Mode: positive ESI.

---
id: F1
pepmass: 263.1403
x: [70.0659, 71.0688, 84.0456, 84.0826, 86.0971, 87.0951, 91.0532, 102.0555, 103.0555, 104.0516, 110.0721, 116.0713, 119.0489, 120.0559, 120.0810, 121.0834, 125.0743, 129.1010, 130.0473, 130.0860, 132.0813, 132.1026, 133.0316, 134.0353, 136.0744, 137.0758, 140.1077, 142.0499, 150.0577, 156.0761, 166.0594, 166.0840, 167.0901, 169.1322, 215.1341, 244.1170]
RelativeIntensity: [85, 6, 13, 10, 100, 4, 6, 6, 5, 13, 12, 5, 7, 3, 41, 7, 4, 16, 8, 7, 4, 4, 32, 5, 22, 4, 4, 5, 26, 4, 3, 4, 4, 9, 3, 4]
ion: ["C4H8N+", null, null, null, "C5H12N+", null, "C7H7+", "C4H8NO2+", null, null, null, null, "C8H7O+", null, null, null, null, null, null, "C6H12NO2+", null, null, "C5H9O2S+", null, "C8H10NO+", null, null, "C6H8NO3+", "C5H12NO2S+", null, null, null, null, "C9H17N2O+ loss of C2H6O2S", null, null]
C11H23N2O3S+; most likely C11H22N2O3S as [M+H]+. No structure assigned. A better scan would help confirm this. Confidence 0.75. tR 1.2 min.

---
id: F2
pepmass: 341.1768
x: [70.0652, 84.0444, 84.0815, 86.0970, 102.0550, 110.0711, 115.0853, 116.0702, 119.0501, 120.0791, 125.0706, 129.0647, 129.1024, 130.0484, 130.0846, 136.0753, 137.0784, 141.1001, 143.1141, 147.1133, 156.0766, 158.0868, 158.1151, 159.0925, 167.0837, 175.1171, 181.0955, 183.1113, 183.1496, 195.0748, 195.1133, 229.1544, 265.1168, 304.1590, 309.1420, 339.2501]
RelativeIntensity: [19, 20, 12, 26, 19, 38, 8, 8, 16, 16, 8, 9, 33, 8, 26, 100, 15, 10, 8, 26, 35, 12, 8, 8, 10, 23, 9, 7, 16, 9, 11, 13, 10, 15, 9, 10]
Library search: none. Formula: undetermined. Small ions: 136.0753 C8H10NO+, 129.0647 C5H9N2O2+, 125.0706 C6H9N2O+, 116.0702 C5H10NO2+, 102.0550 C4H8NO2+, 86.0970 C5H12N+, 84.0444 C4H6NO+, 70.0652 C4H8N+. tR 1.2 min.

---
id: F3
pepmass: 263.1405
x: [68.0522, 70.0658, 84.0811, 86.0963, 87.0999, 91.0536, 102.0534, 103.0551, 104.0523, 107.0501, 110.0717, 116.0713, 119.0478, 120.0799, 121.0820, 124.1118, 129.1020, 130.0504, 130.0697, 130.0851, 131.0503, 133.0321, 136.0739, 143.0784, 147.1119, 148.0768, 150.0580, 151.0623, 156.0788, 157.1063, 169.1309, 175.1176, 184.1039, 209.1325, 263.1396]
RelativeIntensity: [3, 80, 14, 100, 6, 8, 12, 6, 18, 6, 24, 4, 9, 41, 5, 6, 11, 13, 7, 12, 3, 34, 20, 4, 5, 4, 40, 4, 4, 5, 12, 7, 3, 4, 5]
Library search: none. Formula: undetermined. Small ions: 147.1119 C6H15N2O2+, 124.1118 C8H14N+, 91.0536 C7H7+, 86.0963 C5H12N+, 84.0811 C5H10N+. tR 1.2 min.

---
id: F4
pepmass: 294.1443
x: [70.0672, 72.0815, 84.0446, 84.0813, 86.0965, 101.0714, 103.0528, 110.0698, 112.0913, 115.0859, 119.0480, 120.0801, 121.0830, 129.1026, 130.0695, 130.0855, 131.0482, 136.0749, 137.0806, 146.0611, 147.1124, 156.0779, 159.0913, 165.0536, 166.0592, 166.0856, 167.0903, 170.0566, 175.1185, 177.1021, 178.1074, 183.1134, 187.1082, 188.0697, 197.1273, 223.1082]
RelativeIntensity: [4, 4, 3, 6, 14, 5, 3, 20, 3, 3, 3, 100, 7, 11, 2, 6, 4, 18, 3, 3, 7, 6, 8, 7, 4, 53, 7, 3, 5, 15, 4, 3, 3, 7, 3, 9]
ion: [null, "C4H10N+", null, "C5H10N+", "C5H12N+", "C4H9N2O+", null, null, null, null, null, null, null, null, null, "C6H12NO2+", "C9H7O+", "C8H10NO+", null, null, "C6H15N2O2+", null, "C10H11N2+", "C9H9O3+", null, "C9H12NO2+", null, null, null, "C10H13N2O+", null, null, null, "C11H10NO2+", null, "C11H15N2O3+ loss of C3H5NO"]
[M+H]+ of C14H19N3O4; a weak lead is Ala-Gly-Phe, CC(N)C(=O)NCC(=O)NC(Cc1ccccc1)C(=O)O or something close to it. Confidence 0.51. tR 1.3 min.
Structure candidates for C14H19N3O4 [M+H]+, most likely first: Ala-Gly-Phe, CC(N)C(=O)NCC(=O)NC(Cc1ccccc1)C(=O)O (0.36); none of these (0.64)

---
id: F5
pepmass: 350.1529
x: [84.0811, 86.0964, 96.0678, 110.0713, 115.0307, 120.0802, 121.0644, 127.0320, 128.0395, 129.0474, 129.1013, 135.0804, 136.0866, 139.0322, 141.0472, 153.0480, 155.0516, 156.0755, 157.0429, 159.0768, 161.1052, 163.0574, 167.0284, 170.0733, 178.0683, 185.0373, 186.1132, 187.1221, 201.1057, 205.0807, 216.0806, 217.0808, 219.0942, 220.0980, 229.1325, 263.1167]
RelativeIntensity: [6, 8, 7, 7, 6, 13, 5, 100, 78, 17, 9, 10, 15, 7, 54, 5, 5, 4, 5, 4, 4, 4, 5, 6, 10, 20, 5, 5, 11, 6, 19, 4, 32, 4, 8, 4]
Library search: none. Formula candidates: C17H24N3O3S+ 0.58. If right, neutral C17H23N3O3S, [M+H]+. Under C17H24N3O3S+: fragment formulas: 229.1325 C14H17N2O+, 219.0942 C12H15N2S+, 201.1057 C9H17N2OS+, 187.1221 C12H15N2+, 178.0683 C10H12NS+, 170.0733 C7H12N3S+, 157.0429 C6H9N2OS+, 155.0516 C8H11OS+, 153.0480 C7H9N2S+, 141.0472 C6H9N2S+, 139.0322 C6H7N2S+, 136.0866 C7H10N3+, 135.0804 C9H11O+, 129.0474 C5H9N2S+, 127.0320 C5H7N2S+, 121.0644 C8H9O+, 110.0713 C5H8N3+, 86.0964 C5H12N+, 84.0811 C5H10N+. tR 1.3 min.

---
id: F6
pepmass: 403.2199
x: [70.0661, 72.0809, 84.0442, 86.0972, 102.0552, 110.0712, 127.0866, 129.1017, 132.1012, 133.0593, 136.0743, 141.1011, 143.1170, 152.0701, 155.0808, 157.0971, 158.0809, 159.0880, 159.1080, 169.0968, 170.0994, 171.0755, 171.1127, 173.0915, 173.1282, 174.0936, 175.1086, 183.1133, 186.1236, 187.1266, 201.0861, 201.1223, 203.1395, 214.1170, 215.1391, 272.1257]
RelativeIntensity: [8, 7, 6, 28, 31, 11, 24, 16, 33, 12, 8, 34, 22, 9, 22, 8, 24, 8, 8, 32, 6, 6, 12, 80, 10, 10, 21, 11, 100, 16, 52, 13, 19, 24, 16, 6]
ion: [null, "C4H10N+", "C4H6NO+", null, "C4H8NO2+", "C5H8N3+", "C6H11N2O+", null, "C6H14NO2+", null, null, "C7H13N2O+", "C7H15N2O+", "C8H10NO2+", "C7H11N2O2+", "C7H13N2O2+", "C7H12NO3+", "C5H11N4O2+", null, "C8H13N2O2+", null, "C7H11N2O3+", "C8H15N2O2+", "C7H13N2O3+", "C8H17N2O2+", null, null, "C9H15N2O2+", "C8H16N3O2+", null, "C8H13N2O4+", "C9H17N2O3+", "C9H19N2O3+", "C9H16N3O3+", "C10H19N2O3+", null]
C17H31N4O7+; most likely C17H30N4O7 as [M+H]+. No structure assigned. Class: Polypeptides. A better scan would help confirm this. Confidence 0.92. tR 1.3 min.

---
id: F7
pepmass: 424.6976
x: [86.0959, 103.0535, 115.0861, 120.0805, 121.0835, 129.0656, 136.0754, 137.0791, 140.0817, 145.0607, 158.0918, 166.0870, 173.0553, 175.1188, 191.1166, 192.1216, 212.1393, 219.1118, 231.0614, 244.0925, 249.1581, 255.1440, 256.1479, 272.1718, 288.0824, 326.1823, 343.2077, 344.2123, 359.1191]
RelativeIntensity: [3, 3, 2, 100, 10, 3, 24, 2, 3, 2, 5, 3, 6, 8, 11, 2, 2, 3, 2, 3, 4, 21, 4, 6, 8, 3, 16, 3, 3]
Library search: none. Formula: undetermined. Small ions: 173.0553 C6H9N2O4+, 158.0918 C6H12N3O2+, 136.0754 C8H10NO+. tR 1.4 min.

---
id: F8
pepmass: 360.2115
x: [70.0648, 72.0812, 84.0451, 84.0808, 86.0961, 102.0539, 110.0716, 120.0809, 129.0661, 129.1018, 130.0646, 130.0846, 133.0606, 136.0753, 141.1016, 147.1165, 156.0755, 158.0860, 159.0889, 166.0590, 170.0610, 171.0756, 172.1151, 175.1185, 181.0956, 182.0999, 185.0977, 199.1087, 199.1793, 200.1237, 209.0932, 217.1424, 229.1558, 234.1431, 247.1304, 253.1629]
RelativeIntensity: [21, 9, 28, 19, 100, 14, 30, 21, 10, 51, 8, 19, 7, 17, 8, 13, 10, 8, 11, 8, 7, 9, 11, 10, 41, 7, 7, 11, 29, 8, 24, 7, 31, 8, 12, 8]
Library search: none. Formula: undetermined. Small ions: 171.0756 C7H11N2O3+, 156.0755 C6H10N3O2+, 147.1165 C11H15+, 136.0753 C8H10NO+, 130.0646 C9H8N+, 102.0539 C4H8NO2+, 86.0961 C5H12N+, 84.0808 C5H10N+, 72.0812 C4H10N+, 70.0648 C4H8N+. tR 1.4 min.

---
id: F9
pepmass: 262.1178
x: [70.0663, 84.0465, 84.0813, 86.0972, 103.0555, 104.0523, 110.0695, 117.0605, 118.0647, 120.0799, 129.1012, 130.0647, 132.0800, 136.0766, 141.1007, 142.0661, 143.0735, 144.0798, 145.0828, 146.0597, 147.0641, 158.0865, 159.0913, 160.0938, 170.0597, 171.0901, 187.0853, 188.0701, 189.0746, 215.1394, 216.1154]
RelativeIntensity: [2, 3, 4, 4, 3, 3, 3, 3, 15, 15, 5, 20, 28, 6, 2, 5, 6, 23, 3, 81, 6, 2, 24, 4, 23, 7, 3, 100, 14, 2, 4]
ion: [null, null, "C5H10N+", null, null, null, null, null, "C8H8N+", null, null, "C9H8N+", "C9H10N+", null, null, null, null, "C10H10N+", null, "C9H8NO+", null, null, "C10H11N2+", null, "C11H8NO+ loss of C2H8N2O2", null, null, "C11H10NO2+ loss of C2H6N2O", null, null, null]
Likely Glycyl-tryptophan, NCC(=O)NC(Cc1c[nH]c2ccccc12)C(=O)O or a close isomer (C13H15N3O3, [M+H]+). Class: Carboxylic acids and derivatives. Confidence 0.71. tR 1.4 min.
Structure candidates for C13H15N3O3 [M+H]+, most likely first: Glycyl-tryptophan, NCC(=O)NC(Cc1c[nH]c2ccccc12)C(=O)O (0.71); none of these (0.29)

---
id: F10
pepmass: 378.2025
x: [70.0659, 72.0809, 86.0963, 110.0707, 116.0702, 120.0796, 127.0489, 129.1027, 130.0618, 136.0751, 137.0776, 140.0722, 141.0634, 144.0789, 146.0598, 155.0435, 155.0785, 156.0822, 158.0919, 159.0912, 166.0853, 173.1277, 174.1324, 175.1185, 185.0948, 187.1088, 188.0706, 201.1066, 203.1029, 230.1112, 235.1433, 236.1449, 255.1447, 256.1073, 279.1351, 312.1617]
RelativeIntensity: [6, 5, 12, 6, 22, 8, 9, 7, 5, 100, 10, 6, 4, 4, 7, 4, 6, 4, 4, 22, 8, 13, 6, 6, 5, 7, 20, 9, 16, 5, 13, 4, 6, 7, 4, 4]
ion: ["C4H8N+", "C4H10N+", "C5H12N+", "C5H8N3+", "C5H10NO2+", null, "C5H7N2O2+", null, null, "C8H10NO+", null, null, null, null, "C9H8NO+", null, null, null, "C6H12N3O2+", "C10H11N2+", "C9H12NO2+", "C8H17N2O2+", null, null, "C13H13O+", null, "C11H10NO2+", null, "C8H15N2O4+", null, "C13H19N2O2+", null, null, null, null, null]
Best ion formula, uncertain: C19H28N3O5+. Confidence 0.56. tR 1.4 min.
Structure candidates for C19H27N3O5 [M+H]+, most likely first: Val-Tyr-Pro, CC(C)C(N)C(=O)NC(Cc1ccc(O)cc1)C(=O)N1CCCC1C(=O)O (0.30); Tyr-Val-Pro, CC(C)C(NC(=O)C(N)Cc1ccc(O)cc1)C(=O)N1CCCC1C(=O)O (0.05); none of these (0.65)

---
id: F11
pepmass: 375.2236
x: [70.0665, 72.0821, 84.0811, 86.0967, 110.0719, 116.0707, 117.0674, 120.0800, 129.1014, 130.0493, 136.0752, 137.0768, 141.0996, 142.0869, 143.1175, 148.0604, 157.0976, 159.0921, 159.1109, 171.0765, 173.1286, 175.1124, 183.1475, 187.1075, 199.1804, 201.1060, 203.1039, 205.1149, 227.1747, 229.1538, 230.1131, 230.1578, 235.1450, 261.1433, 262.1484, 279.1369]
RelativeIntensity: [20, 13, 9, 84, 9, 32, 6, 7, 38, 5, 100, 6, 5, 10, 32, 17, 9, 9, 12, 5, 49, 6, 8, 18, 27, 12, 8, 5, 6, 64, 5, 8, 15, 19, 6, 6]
ion: [null, null, "C5H10N+", "C5H12N+", null, "C5H10NO2+", null, null, null, "C5H8NO3+", "C8H10NO+", null, null, null, "C7H15N2O+", "C5H10NO4+", "C7H13N2O2+", "C10H11N2+", null, "C7H11N2O3+", "C8H17N2O2+", null, null, "C8H15N2O3+", "C11H23N2O+", null, null, null, "C12H23N2O2+", "C11H21N2O3+", "C9H16N3O4+", null, null, "C11H21N2O5+", null, null]
Best ion formula, uncertain: C16H31N4O6+. Confidence 0.67. tR 1.5 min.

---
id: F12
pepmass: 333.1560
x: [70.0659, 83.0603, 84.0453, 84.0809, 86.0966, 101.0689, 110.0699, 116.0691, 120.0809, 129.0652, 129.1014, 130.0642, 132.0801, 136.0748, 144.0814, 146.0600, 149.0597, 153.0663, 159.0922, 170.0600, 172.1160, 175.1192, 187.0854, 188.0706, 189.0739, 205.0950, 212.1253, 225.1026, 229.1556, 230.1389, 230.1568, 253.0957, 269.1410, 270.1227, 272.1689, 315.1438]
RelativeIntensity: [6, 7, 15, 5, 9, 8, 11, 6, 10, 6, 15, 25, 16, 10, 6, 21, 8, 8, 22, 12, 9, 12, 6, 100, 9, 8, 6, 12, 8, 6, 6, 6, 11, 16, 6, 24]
ion: ["C4H8N+", "C4H7N2+", null, "C5H10N+", "C5H12N+", null, null, null, null, "C5H9N2O2+", null, "C9H8N+", "C9H10N+", "C8H10NO+", "C10H10N+", "C9H8NO+", "C9H9O2+", "C7H9N2O2+", "C10H11N2+", "C11H8NO+", null, "C6H15N4O2+", "C11H11N2O+", "C11H10NO2+", null, null, null, "C14H13N2O+", null, null, null, "C15H13N2O2+ loss of CH8N2O2", null, "C15H16N3O2+ loss of CH5NO2", null, "C16H19N4O3+ loss of H2O"]
[M+H]+ of C16H20N4O4; a weak lead is Glutaminyl-tryptophan, NC(=O)CCC(N)C(=O)NC(Cc1c[nH]c2ccccc12)C(=O)O or something close to it. Class: Carboxylic acids and derivatives. Confidence 0.60. tR 1.5 min.
Structure candidates for C16H20N4O4 [M+H]+, most likely first: Glutaminyl-tryptophan, NC(=O)CCC(N)C(=O)NC(Cc1c[nH]c2ccccc12)C(=O)O (0.60); NC(=O)C(N)CCC(=O)NC(Cc1c[nH]c2ccccc12)C(=O)O (0.04); none of these (0.36)

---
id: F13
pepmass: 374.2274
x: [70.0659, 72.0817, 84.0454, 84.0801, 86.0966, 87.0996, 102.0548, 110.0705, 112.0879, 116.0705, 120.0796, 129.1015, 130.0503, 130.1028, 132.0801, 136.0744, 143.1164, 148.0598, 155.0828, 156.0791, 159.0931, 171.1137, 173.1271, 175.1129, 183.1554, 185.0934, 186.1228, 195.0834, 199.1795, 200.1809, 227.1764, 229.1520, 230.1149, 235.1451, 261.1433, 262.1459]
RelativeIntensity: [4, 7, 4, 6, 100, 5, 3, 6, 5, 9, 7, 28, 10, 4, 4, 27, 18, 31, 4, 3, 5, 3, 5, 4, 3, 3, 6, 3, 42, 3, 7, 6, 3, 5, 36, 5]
ion: ["C4H8N+", null, null, "C5H10N+", "C5H12N+", null, null, "C5H8N3+", null, "C5H10NO2+", null, null, "C5H8NO3+", null, null, "C8H10NO+", null, "C5H10NO4+", null, null, null, null, "C8H17N2O2+", null, null, null, "C8H16N3O2+", null, "C11H23N2O+", null, null, null, null, null, "C11H21N2O5+", null]
[M+H]+ of C17H31N3O6; a weak lead is Leu-Ile-Glu, CCC(C)C(NC(=O)C(N)CC(C)C)C(=O)NC(CCC(=O)O)C(=O)O or something close to it. Confidence 0.51. tR 1.5 min.

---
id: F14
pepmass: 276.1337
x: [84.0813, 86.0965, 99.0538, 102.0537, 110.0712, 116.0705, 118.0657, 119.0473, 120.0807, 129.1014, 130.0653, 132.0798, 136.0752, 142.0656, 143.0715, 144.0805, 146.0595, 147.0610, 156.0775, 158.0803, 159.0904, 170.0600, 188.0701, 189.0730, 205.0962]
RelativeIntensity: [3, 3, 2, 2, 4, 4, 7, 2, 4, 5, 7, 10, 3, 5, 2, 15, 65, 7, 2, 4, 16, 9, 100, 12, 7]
ion: [null, null, null, null, null, "C5H10NO2+", "C8H8N+", null, null, null, "C9H8N+", "C9H10N+", null, "C10H8N+", null, "C10H10N+", "C9H8NO+", null, null, null, "C10H11N2+", "C11H8NO+", "C11H10NO2+ loss of C3H8N2O", null, "C11H13N2O2+ loss of C3H5NO"]
Likely Alanyl-tryptophan, CC(N)C(=O)NC(Cc1c[nH]c2ccccc12)C(=O)O or a close isomer (C14H17N3O3, [M+H]+). Class: Carboxylic acids and derivatives. Confidence 0.71. tR 1.5 min.
Structure candidates for C14H17N3O3 [M+H]+, most likely first: Alanyl-tryptophan, CC(N)C(=O)NC(Cc1c[nH]c2ccccc12)C(=O)O (0.71); none of these (0.29)

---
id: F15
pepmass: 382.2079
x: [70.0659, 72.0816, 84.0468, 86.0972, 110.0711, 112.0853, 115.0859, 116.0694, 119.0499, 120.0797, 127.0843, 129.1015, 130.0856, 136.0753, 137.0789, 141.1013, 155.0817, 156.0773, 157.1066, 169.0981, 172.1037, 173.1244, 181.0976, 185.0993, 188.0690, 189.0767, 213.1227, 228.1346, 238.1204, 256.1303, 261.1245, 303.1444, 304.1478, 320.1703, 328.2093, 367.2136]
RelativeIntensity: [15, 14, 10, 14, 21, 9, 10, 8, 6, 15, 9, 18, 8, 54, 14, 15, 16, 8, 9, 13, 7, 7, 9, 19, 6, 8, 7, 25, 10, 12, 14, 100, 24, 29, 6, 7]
ion: ["C4H8N+", null, null, null, "C5H8N3+", null, "C5H11N2O+", "C5H10NO2+", null, null, null, null, "C6H12NO2+", "C8H10NO+", null, "C7H13N2O+", "C7H11N2O2+", null, null, null, null, null, "C9H13N2O2+", null, null, "C9H9N4O+", "C10H17N2O3+", "C10H18N3O3+", null, null, null, "C15H19N4O3+ loss of C2H9NO2", null, "C15H22N5O3+ loss of C2H6O2", null, null]
Best ion formula, uncertain: C17H28N5O5+. This ion alone may not settle the call. Confidence 0.61. tR 1.5 min.

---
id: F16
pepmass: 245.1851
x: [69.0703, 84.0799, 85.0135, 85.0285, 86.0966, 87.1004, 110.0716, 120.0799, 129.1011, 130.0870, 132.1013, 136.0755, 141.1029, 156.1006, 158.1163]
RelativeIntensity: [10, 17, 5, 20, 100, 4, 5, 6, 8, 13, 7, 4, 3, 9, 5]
ion: ["C5H9+", "C5H10N+", null, "C4H5O2+", "C5H12N+", null, null, null, null, null, "C6H14NO2+", null, null, "C8H14NO2+ loss of C4H11NO", "C8H16NO2+ loss of C4H9NO"]
[M+H]+ of C12H24N2O3; a weak lead is Leucylleucine, CC(C)CC(N)C(=O)NC(CC(C)C)C(=O)O or something close to it. Class: Carboxylic acids and derivatives. Confidence 0.53. tR 1.6 min.
Structure candidates for C12H24N2O3 [M+H]+, most likely first: Leucylleucine, CC(C)CC(N)C(=O)NC(CC(C)C)C(=O)O (0.53); H-Leu-Ile-OH, CCC(C)C(NC(=O)C(N)CC(C)C)C(=O)O (0.05); H-Ile-Leu-OH, CCC(C)C(N)C(=O)NC(CC(C)C)C(=O)O (0.04); Isoleucylisoleucine, CCC(C)C(N)C(=O)NC(C(=O)O)C(C)CC (0.03); none of these (0.35)

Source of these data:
Source given for the study: food metagenome
Mass spectrometer: maXis
Method: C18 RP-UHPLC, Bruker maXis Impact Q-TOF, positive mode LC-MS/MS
Extract: ethanol
Material: food and beverage
Study: Global Foodomics dataset 3500
Tags: food
